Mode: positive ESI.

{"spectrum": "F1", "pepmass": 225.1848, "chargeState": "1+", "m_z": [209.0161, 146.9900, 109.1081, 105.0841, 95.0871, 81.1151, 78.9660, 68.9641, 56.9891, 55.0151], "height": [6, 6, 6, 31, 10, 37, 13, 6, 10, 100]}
Ion formula probably C14H25O2+. Eluted at 14.6 min.

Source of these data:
Species: Homo sapiens
Instrument: Orbitrap Eclipse
Material: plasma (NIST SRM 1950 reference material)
Method: MS/MS in quadrupole linear ion trap
Study: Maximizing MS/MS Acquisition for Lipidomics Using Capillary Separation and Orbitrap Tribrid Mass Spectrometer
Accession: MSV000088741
